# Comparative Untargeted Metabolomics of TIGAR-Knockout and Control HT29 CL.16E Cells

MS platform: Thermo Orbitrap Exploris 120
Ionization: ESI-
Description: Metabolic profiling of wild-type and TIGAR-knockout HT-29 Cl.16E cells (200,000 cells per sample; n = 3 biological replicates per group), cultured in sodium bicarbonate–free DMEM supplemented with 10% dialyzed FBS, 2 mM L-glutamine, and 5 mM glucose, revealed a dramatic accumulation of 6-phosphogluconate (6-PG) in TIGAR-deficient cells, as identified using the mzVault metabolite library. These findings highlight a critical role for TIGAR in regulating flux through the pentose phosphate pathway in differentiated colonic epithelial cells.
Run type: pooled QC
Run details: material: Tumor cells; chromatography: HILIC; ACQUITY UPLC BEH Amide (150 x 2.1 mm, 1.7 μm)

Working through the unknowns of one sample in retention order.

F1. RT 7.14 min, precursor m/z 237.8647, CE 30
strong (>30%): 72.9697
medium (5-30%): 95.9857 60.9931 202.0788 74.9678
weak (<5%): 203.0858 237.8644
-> Reads as inorganic or metal-containing ion.

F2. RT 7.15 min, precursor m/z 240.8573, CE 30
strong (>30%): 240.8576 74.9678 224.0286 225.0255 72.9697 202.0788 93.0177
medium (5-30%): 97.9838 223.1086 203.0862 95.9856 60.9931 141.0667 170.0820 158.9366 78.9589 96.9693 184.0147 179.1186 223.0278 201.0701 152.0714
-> No formula scored well. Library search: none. The spectrum may be mixed.

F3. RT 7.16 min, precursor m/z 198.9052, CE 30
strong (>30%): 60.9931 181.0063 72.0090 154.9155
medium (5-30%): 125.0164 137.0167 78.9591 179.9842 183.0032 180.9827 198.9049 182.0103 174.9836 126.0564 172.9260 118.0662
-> Neutral losses: CO2 to 154.9155. No formula scored well. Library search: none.

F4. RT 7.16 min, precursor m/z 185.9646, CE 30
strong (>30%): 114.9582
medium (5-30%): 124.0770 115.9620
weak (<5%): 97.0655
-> Reads as inorganic or metal-containing ion.

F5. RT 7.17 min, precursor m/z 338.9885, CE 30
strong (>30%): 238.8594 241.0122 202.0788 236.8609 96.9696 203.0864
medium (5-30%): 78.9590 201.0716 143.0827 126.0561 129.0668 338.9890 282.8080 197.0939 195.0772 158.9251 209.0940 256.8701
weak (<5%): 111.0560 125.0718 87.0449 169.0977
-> Tentative composition C6H13O12P2-. The call may need more than this one scan. The spectrum may be mixed.

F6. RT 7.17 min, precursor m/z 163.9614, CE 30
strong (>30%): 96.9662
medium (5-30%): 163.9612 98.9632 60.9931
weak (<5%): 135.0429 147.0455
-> Reads as inorganic or metal-containing ion.

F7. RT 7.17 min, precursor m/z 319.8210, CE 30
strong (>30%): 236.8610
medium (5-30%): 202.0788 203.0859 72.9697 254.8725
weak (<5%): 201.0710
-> Reads as inorganic or metal-containing ion.

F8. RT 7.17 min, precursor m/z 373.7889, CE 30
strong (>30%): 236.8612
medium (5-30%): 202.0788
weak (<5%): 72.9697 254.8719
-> Reads as inorganic or metal-containing ion.
